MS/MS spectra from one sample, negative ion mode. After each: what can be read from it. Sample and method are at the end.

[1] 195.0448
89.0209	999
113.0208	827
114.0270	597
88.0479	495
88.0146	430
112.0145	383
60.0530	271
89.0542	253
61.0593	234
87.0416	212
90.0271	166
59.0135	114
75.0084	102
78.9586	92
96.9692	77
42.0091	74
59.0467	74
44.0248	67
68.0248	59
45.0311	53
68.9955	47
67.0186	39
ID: Fragments with one fitting formula: 75.0084 C2H3O3-, 68.0248 C2H2N3-, 59.0135 C2H3O2-. No formula scored well. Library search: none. Observed at 551 s. CE 35.

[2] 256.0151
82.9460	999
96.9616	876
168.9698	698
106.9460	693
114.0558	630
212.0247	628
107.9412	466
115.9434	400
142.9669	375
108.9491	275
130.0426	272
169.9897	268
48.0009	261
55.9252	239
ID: Reads as inorganic or metal-containing ion. Observed at 550 s. CE 35.

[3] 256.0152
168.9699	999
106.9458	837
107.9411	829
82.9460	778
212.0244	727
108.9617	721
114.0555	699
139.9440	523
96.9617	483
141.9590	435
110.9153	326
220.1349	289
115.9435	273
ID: Reads as inorganic or metal-containing ion. Observed at 545 s. CE 35.

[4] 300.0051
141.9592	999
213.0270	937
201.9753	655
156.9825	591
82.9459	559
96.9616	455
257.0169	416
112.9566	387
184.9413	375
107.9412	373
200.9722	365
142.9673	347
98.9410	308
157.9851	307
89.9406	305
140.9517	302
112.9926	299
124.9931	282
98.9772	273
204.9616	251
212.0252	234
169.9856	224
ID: Reads as inorganic or metal-containing ion. Observed at 547 s. CE 35.

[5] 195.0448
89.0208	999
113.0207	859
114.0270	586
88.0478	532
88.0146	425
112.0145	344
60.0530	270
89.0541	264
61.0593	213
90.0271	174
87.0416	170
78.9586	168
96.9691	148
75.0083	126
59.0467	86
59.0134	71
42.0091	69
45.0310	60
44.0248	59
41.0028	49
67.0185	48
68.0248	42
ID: Fragments with one fitting formula: 75.0083 C2H3O3-, 59.0134 C2H3O2-. No formula scored well. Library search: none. Observed at 546 s. CE 35.

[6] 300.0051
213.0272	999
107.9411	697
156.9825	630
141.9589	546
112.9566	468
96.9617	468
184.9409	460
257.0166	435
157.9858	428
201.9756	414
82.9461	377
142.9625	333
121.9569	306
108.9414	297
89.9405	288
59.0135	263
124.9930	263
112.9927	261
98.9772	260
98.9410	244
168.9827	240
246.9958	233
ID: Reads as inorganic or metal-containing ion. Observed at 552 s. CE 35.

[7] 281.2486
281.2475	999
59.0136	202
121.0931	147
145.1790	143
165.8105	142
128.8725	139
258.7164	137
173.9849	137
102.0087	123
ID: Tentative composition C18H33O2-. Observed at 550 s. CE 35.

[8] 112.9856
68.9953	999	CF3-
40.0188	26
112.9850	12	C2F3O2- (precursor)
ID: [M-H]- of C2HF3O2, probably Trifluoroacetic acid, O=C(O)C(F)(F)F. Class: Carboxylic acids and derivatives. Observed at 544 s. CE 35.
Structure candidates for C2HF3O2 [M-H]-, most likely first: 0.76 Trifluoroacetic acid, O=C(O)C(F)(F)F; 0.24 something else

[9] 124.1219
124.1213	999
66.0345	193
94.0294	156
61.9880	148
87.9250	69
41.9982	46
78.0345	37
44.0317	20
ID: No formula scored well. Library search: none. Observed at 544 s. CE 35.

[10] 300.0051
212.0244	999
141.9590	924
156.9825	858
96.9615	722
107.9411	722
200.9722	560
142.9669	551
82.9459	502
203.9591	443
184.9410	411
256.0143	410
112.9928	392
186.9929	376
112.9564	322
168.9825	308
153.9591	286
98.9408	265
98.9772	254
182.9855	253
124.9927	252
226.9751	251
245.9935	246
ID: Reads as inorganic or metal-containing ion. Observed at 552 s. CE 35.

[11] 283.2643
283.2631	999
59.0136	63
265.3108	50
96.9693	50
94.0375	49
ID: Ion C18H35O2-, likely [M-H]- of C18H36O2; structure open. Observed at 546 s. CE 35.

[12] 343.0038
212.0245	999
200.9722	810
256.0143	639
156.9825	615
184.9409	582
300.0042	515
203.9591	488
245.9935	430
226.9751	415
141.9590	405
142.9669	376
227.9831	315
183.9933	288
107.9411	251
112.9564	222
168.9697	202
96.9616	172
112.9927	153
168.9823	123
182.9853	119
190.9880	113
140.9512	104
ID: Reads as inorganic or metal-containing ion. Observed at 549 s. CE 35.

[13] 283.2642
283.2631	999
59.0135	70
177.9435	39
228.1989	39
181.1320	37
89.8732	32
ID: Ion C18H35O2-, likely [M-H]- of C18H36O2; structure open. Observed at 551 s. CE 35.

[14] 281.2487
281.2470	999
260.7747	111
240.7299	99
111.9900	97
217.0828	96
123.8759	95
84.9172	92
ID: Tentative composition C18H33O2-. Observed at 545 s. CE 35.

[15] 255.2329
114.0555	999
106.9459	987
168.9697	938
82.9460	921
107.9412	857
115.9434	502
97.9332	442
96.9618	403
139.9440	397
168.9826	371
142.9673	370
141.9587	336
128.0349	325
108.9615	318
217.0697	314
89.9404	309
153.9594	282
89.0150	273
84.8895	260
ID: Ion C16H31O2-, likely [M-H]- of C16H32O2; structure open. Much of the strong signal is not assigned to this ion. Observed at 550 s. CE 35.

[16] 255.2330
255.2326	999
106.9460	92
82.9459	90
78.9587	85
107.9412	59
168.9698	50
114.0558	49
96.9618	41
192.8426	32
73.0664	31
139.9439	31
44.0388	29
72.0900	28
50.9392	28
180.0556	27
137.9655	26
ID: Tentative composition C16H31O2-. Observed at 549 s. CE 35.

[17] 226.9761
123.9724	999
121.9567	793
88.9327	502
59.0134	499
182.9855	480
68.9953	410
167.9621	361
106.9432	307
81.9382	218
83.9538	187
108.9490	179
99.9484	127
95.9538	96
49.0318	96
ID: Reads as inorganic or metal-containing ion. Observed at 547 s. CE 35.

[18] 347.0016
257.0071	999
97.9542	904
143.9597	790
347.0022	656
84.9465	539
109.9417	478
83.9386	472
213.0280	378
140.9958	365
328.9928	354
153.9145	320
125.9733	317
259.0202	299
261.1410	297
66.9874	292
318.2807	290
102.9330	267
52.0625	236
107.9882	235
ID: Reads as inorganic or metal-containing ion. A better scan would help confirm this. Observed at 547 s. CE 35.

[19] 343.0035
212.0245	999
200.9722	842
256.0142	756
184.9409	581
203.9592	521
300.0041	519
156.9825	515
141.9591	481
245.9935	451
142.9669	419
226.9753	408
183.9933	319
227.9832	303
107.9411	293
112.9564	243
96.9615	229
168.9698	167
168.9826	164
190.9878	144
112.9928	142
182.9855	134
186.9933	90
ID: Reads as inorganic or metal-containing ion. Observed at 545 s. CE 35.

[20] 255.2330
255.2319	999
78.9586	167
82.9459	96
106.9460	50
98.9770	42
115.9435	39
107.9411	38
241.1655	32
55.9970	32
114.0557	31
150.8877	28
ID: Tentative composition C16H31O2-. Observed at 545 s. CE 35.

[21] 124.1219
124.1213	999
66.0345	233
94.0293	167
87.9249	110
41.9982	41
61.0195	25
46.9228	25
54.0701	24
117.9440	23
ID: No formula scored well. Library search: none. Observed at 549 s. CE 35.

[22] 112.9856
68.9954	999	CF3-
40.0188	29
112.9850	12	C2F3O2- (precursor)
ID: Tentatively Trifluoroacetic acid, O=C(O)C(F)(F)F or a related isomer (C2HF3O2, [M-H]-). Class: Carboxylic acids and derivatives. Observed at 549 s. CE 35.
Structure candidates for C2HF3O2 [M-H]-, most likely first: 0.49 Trifluoroacetic acid, O=C(O)C(F)(F)F; 0.51 something else

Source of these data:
Sample origin: Homo sapiens
MS platform: Thermo Orbitrap Fusion Lumos Tribrid
Clinical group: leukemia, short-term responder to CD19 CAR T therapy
Method: HILIC negative
Material: bone marrow serum
Time: day 28 after CAR T infusion
Treatment: CD19 CAR T cell therapy
This injection: sample source: Bone marrow serum
Study: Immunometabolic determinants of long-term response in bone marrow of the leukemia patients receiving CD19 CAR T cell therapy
